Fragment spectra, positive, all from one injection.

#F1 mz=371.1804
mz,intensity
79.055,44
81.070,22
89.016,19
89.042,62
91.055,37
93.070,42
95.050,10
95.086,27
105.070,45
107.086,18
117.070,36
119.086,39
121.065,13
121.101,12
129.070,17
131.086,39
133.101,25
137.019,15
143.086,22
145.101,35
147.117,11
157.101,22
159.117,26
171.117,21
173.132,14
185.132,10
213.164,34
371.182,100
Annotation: Low-mass fragments fit 173.132 C13H17+, 171.117 C13H15+, 159.117 C12H15+, 157.101 C12H13+, 147.117 C11H15+, 145.101 C11H13+, 143.086 C11H11+, 133.101 C10H13+, 131.086 C10H11+, 129.070 C10H9+, 121.101 C9H13+, 121.065 C8H9O+, 119.086 C9H11+, 117.070 C9H9+, 107.086 C8H11+, 105.070 C8H9+, 95.086 C7H11+, 95.050 C6H7O+, 93.070 C7H9+, 91.055 C7H7+, 81.070 C6H9+, 79.055 C6H7+. Commonly read as 91.055 (benzyl or tropylium), though other structures fit. Tentative formulas, best first: C20H32ClO2S+ (score 0.19, explains 100%). It comes off at 481 s.

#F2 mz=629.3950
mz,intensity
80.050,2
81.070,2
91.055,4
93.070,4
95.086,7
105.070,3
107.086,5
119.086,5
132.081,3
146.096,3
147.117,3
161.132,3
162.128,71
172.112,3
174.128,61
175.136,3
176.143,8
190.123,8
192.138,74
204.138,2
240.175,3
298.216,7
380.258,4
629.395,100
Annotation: Low-mass fragments fit 174.128 C12H16N+, 162.128 C11H16N+, 119.086 C9H11+, 107.086 C8H11+, 95.086 C7H11+, 93.070 C7H9+. Tentative formulas, best first: C39H53N2O5+ (score 0.43, explains 100%). It comes off at 486 s.

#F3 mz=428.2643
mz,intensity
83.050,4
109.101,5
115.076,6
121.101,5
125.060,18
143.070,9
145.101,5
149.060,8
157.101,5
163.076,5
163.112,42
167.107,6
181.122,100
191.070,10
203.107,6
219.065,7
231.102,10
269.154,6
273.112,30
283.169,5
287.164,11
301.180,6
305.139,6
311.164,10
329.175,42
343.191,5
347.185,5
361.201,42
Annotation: Ion C22H38NO7+, likely [M+NH4]+ of C22H34O7; structure open. (p = 0.85). It comes off at 486 s.
Fragment ions: 361.201 = C21H29O5+ (CH9NO2 lost); 347.185 = C20H27O5+ (C2H11NO2 lost); 343.191 = C21H27O4+ (CH11NO3 lost); 329.175 = C20H25O4+ (C2H13NO3 lost); 311.164 = C20H23O3+; 301.180 = C19H25O3+; 283.169 = C19H23O2+; 231.102 = C14H15O3+; 219.065 = C12H11O4+; 203.107 = C13H15O2+; 191.070 = C11H11O3+; 181.122 = C11H17O2+; 167.107 = C10H15O2+; 163.112 = C11H15O+; 163.076 = C10H11O2+; 157.101 = C12H13+; 149.060 = C9H9O2+; 145.101 = C11H13+; 143.070 = C7H11O3+; 125.060 = C7H9O2+; 121.101 = C9H13+; 115.076 = C6H11O2+; 109.101 = C8H13+; 83.050 = C5H7O+

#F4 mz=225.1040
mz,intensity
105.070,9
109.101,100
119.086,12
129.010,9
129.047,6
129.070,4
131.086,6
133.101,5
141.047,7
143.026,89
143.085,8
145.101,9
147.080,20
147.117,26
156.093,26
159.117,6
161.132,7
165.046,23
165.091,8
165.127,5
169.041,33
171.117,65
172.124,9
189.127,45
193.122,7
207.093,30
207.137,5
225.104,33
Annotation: Ion C13H18ClO+, likely [M+H]+ of C13H17ClO; structure open. (p = 0.79). It comes off at 491 s.
Fragment ions: 225.104 = precursor; 207.093 = C13H16Cl+ (H2O lost); 189.127 = C13H17O+ (HCl lost); 171.117 = C13H15+ (H3ClO lost); 169.041 = C9H10ClO+ (C4H8 lost); 165.127 = C11H17O+ (C2HCl lost); 165.046 = C10H10Cl+ (C3H8O lost); 161.132 = C12H17+ (CHClO lost); 159.117 = C12H15+ (CH3ClO lost); 147.117 = C11H15+ (C2H3ClO lost); 147.080 = C10H11O+ (C3H7Cl lost); 145.101 = C11H13+ (C2H5ClO lost); 143.085 = C11H11+ (C2H7ClO lost); 143.026 = C7H8ClO+ (C6H10 lost); 141.047 = C8H10Cl+ (C5H8O lost); 133.101 = C10H13+ (C3H5ClO lost); 131.086 = C10H11+ (C3H7ClO lost); 129.070 = C10H9+ (C3H9ClO lost); 129.047 = C7H10Cl+ (C6H8O lost); 129.010 = C6H6ClO+ (C7H12 lost); 119.086 = C9H11+; 109.101 = C8H13+; 105.070 = C8H9+

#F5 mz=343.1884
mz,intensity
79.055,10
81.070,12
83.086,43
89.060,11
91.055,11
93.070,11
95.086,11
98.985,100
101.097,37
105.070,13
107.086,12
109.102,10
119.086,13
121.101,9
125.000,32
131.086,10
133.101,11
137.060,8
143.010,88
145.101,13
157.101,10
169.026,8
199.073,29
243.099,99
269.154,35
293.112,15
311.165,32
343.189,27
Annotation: [M+H]+ of C14H31O7P; best candidate, uncertain: bis(2-butoxyethyl) 2-hydroxyethyl phosphate, CCCCOCCOP(=O)(OCCO)OCCOCCCC. Likely class: Organic phosphoric acids and derivatives. (p = 0.58). It comes off at 491 s.
Fragment ions: 343.189 = precursor; 243.099 = C8H20O6P+; 199.073 = C6H16O5P+; 169.026 = C4H10O5P+; 157.101 = C12H13+; 145.101 = C11H13+; 143.010 = C2H8O5P+; 137.060 = C8H9O2+; 133.101 = C10H13+; 131.086 = C10H11+; 125.000 = C2H6O4P+; 121.101 = C9H13+; 119.086 = C9H11+; 109.102 = C8H13+; 107.086 = C8H11+; 105.070 = C8H9+; 101.097 = C6H13O+; 98.985 = H4O4P+; 95.086 = C7H11+; 93.070 = C7H9+; 91.055 = C7H7+; 89.060 = C4H9O2+; 83.086 = C6H11+; 81.070 = C6H9+; 79.055 = C6H7+
Chance of each structure for C14H31O7P [M+H]+: bis(2-butoxyethyl) 2-hydroxyethyl phosphate, CCCCOCCOP(=O)(OCCO)OCCOCCCC 58%; CCCCOCCOCCOP(=O)(O)OCCOCCCC (in silico) 5%; not listed 37%

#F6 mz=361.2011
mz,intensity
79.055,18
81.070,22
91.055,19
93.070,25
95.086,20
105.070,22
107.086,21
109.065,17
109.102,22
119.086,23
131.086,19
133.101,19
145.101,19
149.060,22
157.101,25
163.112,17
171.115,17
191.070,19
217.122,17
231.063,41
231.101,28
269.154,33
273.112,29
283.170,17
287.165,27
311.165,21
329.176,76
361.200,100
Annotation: Mass differences fit CH4O to 329.176. Low-mass fragments fit 163.112 C11H15O+, 157.101 C12H13+, 145.101 C11H13+, 133.101 C10H13+, 131.086 C10H11+, 119.086 C9H11+, 109.102 C8H13+, 109.065 C7H9O+, 107.086 C8H11+, 105.070 C8H9+, 95.086 C7H11+, 93.070 C7H9+, 91.055 C7H7+, 81.070 C6H9+, 79.055 C6H7+. Commonly read as 91.055 (benzyl or tropylium), though other structures fit. It comes off at 491 s.

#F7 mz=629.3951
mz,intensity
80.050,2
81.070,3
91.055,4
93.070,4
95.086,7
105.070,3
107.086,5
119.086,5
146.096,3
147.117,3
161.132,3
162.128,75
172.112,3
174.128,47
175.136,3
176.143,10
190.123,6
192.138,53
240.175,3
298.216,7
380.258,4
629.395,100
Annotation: Low-mass fragments fit 174.128 C12H16N+, 162.128 C11H16N+, 119.086 C9H11+, 107.086 C8H11+, 95.086 C7H11+, 93.070 C7H9+, 91.055 C7H7+. Tentative formulas, best first: C39H53N2O5+ (score 0.43, explains 100%). It comes off at 492 s.

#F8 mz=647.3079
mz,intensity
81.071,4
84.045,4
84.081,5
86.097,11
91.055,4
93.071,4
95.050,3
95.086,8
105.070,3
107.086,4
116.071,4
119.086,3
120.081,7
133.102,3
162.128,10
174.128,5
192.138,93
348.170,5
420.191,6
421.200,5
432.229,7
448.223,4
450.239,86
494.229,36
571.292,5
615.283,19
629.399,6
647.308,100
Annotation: Ion C35H43N4O8+, likely [M+H]+ of C35H42N4O8; structure open. Likely class: Tetrapyrroles and derivatives. (p = 0.81). It comes off at 494 s.
Fragment ions: 647.308 = precursor; 615.283 = C34H39N4O7+ (CH4O lost); 571.292 = C33H39N4O5+ (C2H4O3 lost); 494.229 = C27H32N3O6+; 450.239 = C26H32N3O4+; 448.223 = C26H30N3O4+; 432.229 = C26H30N3O3+; 420.191 = C24H26N3O4+; 348.170 = C21H22N3O2+; 192.138 = C12H18NO+; 174.128 = C12H16N+; 162.128 = C11H16N+; 116.071 = C5H10NO2+; 107.086 = C8H11+; 95.086 = C7H11+; 93.071 = C7H9+; 86.097 = C5H12N+; 84.081 = C5H10N+; 84.045 = C4H6NO+; 81.071 = C6H9+

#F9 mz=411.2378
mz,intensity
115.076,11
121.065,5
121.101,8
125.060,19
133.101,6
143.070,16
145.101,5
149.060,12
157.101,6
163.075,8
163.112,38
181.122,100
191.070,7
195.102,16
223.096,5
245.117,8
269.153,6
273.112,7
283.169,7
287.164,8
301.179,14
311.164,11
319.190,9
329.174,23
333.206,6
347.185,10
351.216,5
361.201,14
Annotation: Ion C22H35O7+, likely [M+H]+ of C22H34O7; structure open. (p = 0.89). It comes off at 495 s.
Fragment ions: 361.201 = C21H29O5+ (CH6O2 lost); 351.216 = C20H31O5+ (C2H4O2 lost); 347.185 = C20H27O5+ (C2H8O2 lost); 333.206 = C20H29O4+ (C2H6O3 lost); 329.174 = C20H25O4+ (C2H10O3 lost); 319.190 = C19H27O4+ (C3H8O3 lost); 311.164 = C20H23O3+; 301.179 = C19H25O3+; 283.169 = C19H23O2+; 223.096 = C12H15O4+; 195.102 = C11H15O3+; 191.070 = C11H11O3+; 181.122 = C11H17O2+; 163.112 = C11H15O+; 163.075 = C10H11O2+; 157.101 = C12H13+; 149.060 = C9H9O2+; 145.101 = C11H13+; 143.070 = C7H11O3+; 133.101 = C10H13+; 125.060 = C7H9O2+; 121.101 = C9H13+; 121.065 = C8H9O+; 115.076 = C6H11O2+

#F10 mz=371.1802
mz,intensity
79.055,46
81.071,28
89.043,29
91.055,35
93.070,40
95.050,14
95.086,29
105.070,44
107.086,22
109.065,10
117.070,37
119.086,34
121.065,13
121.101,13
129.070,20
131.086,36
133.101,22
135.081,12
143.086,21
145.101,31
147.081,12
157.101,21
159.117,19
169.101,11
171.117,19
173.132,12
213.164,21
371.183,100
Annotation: Low-mass fragments fit 173.132 C13H17+, 171.117 C13H15+, 169.101 C13H13+, 159.117 C12H15+, 157.101 C12H13+, 145.101 C11H13+, 143.086 C11H11+, 135.081 C9H11O+, 133.101 C10H13+, 131.086 C10H11+, 129.070 C10H9+, 121.101 C9H13+, 121.065 C8H9O+, 119.086 C9H11+, 117.070 C9H9+, 109.065 C7H9O+, 107.086 C8H11+, 105.070 C8H9+, 95.086 C7H11+, 95.050 C6H7O+, 93.070 C7H9+, 91.055 C7H7+, 81.071 C6H9+. Commonly read as 91.055 (benzyl or tropylium), though other structures fit. It comes off at 498 s.

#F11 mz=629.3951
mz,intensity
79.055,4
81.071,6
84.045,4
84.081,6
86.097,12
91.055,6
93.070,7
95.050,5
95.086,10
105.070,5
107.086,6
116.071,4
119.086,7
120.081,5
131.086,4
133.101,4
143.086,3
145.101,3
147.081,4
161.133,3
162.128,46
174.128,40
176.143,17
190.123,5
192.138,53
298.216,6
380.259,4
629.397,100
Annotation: Low-mass fragments fit 174.128 C12H16N+, 162.128 C11H16N+, 161.133 C12H17+, 145.101 C11H13+, 143.086 C11H11+, 133.101 C10H13+, 131.086 C10H11+, 119.086 C9H11+, 116.071 C5H10NO2+, 107.086 C8H11+, 105.070 C8H9+, 95.086 C7H11+, 93.070 C7H9+, 91.055 C7H7+, 86.097 C5H12N+. Commonly read as 86.097 (leucine or isoleucine immonium), though other structures fit. Tentative formulas, best first: C39H53N2O5+ (score 0.42, explains 89%). It comes off at 498 s.

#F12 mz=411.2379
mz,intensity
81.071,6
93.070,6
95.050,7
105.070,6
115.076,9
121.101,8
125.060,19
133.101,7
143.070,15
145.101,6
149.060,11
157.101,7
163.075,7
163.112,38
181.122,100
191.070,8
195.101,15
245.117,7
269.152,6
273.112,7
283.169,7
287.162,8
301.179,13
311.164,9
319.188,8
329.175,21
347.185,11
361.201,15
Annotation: Ion C22H35O7+, likely [M+H]+ of C22H34O7; structure open. (p = 0.89). It comes off at 500 s.
Fragment ions: 361.201 = C21H29O5+ (CH6O2 lost); 347.185 = C20H27O5+ (C2H8O2 lost); 329.175 = C20H25O4+ (C2H10O3 lost); 311.164 = C20H23O3+; 301.179 = C19H25O3+; 283.169 = C19H23O2+; 195.101 = C11H15O3+; 191.070 = C11H11O3+; 181.122 = C11H17O2+; 163.112 = C11H15O+; 163.075 = C10H11O2+; 157.101 = C12H13+; 149.060 = C9H9O2+; 145.101 = C11H13+; 143.070 = C7H11O3+; 133.101 = C10H13+; 125.060 = C7H9O2+; 121.101 = C9H13+; 115.076 = C6H11O2+; 105.070 = C8H9+; 95.050 = C6H7O+; 93.070 = C7H9+; 81.071 = C6H9+

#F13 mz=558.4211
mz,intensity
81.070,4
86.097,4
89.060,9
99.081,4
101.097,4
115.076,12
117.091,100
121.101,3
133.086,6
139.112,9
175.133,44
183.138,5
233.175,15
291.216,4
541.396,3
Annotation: [M+NH4]+ of C27H56O10; best candidate, uncertain: PPG (9), CC(O)COC(C)COC(C)COC(C)COC(C)COC(C)COC(C)COC(C)COC(C)CO. (p = 0.65). It comes off at 502 s.
Fragment ions: 291.216 = C15H31O5+; 233.175 = C12H25O4+; 183.138 = C11H19O2+; 175.133 = C9H19O3+; 139.112 = C9H15O+; 133.086 = C6H13O3+; 117.091 = C6H13O2+; 115.076 = C6H11O2+; 99.081 = C6H11O+; 89.060 = C4H9O2+
Chance of each structure for C27H56O10 [M+NH4]+: PPG (9), CC(O)COC(C)COC(C)COC(C)COC(C)COC(C)COC(C)COC(C)COC(C)CO 65%; not listed 35%

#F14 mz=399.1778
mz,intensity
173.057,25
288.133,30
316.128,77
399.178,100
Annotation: Ion formula probably C21H28NaO6+. (p = 0.68). It comes off at 502 s.
Fragment ions: 399.178 = precursor; 316.128 = C16H21NaO5+•; 288.133 = C15H21NaO4+•; 173.057 = C9H10NaO2+

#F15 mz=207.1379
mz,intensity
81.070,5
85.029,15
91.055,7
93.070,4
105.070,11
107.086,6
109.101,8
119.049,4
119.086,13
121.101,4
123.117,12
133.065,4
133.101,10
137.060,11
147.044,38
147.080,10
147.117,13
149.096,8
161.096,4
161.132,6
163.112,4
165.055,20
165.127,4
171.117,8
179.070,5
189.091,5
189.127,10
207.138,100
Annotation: The ion is C13H19O2+. (p = 0.99). It comes off at 503 s.
Fragment ions: 207.138 = precursor; 189.127 = C13H17O+ (H2O lost); 171.117 = C13H15+ (2 H2O lost); 165.127 = C11H17O+ (C2H2O lost); 163.112 = C11H15O+ (C2H4O lost); 161.132 = C12H17+ (CH2O2 lost); 161.096 = C11H13O+ (C2H6O lost); 149.096 = C10H13O+ (C3H6O lost); 147.117 = C11H15+ (C2H4O2 lost); 147.080 = C10H11O+ (C3H8O lost); 137.060 = C8H9O2+ (C5H10 lost); 133.101 = C10H13+ (C3H6O2 lost); 133.065 = C9H9O+ (C4H10O lost); 123.117 = C9H15+ (C4H4O2 lost); 121.101 = C9H13+ (C4H6O2 lost); 119.086 = C9H11+ (C4H8O2 lost); 119.049 = C8H7O+ (C5H12O lost); 109.101 = C8H13+ (C5H6O2 lost); 107.086 = C8H11+; 105.070 = C8H9+; 93.070 = C7H9+; 91.055 = C7H7+; 85.029 = C4H5O2+; 81.070 = C6H9+

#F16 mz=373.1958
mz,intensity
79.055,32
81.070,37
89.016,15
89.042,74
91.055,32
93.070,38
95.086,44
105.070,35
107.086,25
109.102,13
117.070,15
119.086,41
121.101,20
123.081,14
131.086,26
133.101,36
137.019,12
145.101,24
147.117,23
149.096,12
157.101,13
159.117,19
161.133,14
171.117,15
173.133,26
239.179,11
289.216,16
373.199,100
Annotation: Low-mass fragments fit 173.133 C13H17+, 171.117 C13H15+, 161.133 C12H17+, 159.117 C12H15+, 157.101 C12H13+, 149.096 C10H13O+, 147.117 C11H15+, 145.101 C11H13+, 133.101 C10H13+, 131.086 C10H11+, 123.081 C8H11O+, 121.101 C9H13+, 119.086 C9H11+, 117.070 C9H9+, 109.102 C8H13+, 107.086 C8H11+, 105.070 C8H9+, 95.086 C7H11+, 93.070 C7H9+, 91.055 C7H7+, 81.070 C6H9+, 79.055 C6H7+. Commonly read as 91.055 (benzyl or tropylium), though other structures fit. It comes off at 504 s.

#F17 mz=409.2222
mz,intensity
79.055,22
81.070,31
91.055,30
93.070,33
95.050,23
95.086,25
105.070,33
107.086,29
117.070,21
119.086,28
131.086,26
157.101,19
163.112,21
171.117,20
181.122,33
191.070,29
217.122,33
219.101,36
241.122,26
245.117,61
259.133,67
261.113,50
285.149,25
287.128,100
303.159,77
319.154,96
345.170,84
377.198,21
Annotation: Ion formula probably C22H33O7+. (p = 0.63). It comes off at 505 s.
Fragment ions: 345.170 = C20H25O5+ (C2H8O2 lost); 319.154 = C18H23O5+ (C4H10O2 lost); 303.159 = C18H23O4+; 261.113 = C15H17O4+; 259.133 = C16H19O3+; 245.117 = C15H17O3+; 219.101 = C13H15O3+; 217.122 = C14H17O2+; 191.070 = C11H11O3+; 181.122 = C11H17O2+; 171.117 = C13H15+; 163.112 = C11H15O+; 157.101 = C12H13+; 131.086 = C10H11+; 119.086 = C9H11+; 117.070 = C9H9+; 107.086 = C8H11+; 105.070 = C8H9+; 95.086 = C7H11+; 95.050 = C6H7O+; 93.070 = C7H9+; 91.055 = C7H7+; 81.070 = C6H9+; 79.055 = C6H7+

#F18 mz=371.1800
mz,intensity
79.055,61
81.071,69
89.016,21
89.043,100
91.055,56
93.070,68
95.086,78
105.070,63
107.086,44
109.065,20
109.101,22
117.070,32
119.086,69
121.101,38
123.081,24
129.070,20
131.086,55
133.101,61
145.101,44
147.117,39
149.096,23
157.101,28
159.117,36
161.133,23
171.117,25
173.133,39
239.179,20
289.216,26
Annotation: Low-mass fragments fit 173.133 C13H17+, 171.117 C13H15+, 161.133 C12H17+, 159.117 C12H15+, 157.101 C12H13+, 149.096 C10H13O+, 147.117 C11H15+, 145.101 C11H13+, 133.101 C10H13+, 131.086 C10H11+, 129.070 C10H9+, 123.081 C8H11O+, 121.101 C9H13+, 119.086 C9H11+, 117.070 C9H9+, 109.101 C8H13+, 109.065 C7H9O+, 107.086 C8H11+, 105.070 C8H9+, 95.086 C7H11+, 93.070 C7H9+, 91.055 C7H7+, 81.071 C6H9+. Commonly read as 91.055 (benzyl or tropylium), though other structures fit. It comes off at 510 s.

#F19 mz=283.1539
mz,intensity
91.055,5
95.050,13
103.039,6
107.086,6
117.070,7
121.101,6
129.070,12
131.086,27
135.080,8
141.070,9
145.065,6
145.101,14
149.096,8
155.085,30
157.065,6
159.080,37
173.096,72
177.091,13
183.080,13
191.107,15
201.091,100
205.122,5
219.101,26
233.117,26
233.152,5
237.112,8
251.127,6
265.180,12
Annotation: Ion C15H23O5+, likely [M+H]+ of C15H22O5; structure open. (p = 0.89). It comes off at 511 s.
Fragment ions: 251.127 = C14H19O4+ (CH4O lost); 237.112 = C13H17O4+ (C2H6O lost); 233.117 = C14H17O3+ (CH6O2 lost); 219.101 = C13H15O3+ (C2H8O2 lost); 205.122 = C13H17O2+ (C2H6O3 lost); 201.091 = C13H13O2+ (C2H10O3 lost); 191.107 = C12H15O2+ (C3H8O3 lost); 183.080 = C13H11O+; 177.091 = C11H13O2+; 173.096 = C12H13O+; 155.085 = C12H11+; 149.096 = C10H13O+; 145.101 = C11H13+; 145.065 = C10H9O+; 141.070 = C11H9+; 135.080 = C9H11O+; 131.086 = C10H11+; 129.070 = C10H9+; 121.101 = C9H13+; 117.070 = C9H9+; 107.086 = C8H11+; 103.039 = C4H7O3+; 95.050 = C6H7O+; 91.055 = C7H7+

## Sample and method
Species named by the depositors: Lingulodinium
Acquired on: Q Exactive
Sample: material: seawater dissolved organic matter (PPL extracted); method: positive mode; setting: coastal pier, red tide bloom
Title: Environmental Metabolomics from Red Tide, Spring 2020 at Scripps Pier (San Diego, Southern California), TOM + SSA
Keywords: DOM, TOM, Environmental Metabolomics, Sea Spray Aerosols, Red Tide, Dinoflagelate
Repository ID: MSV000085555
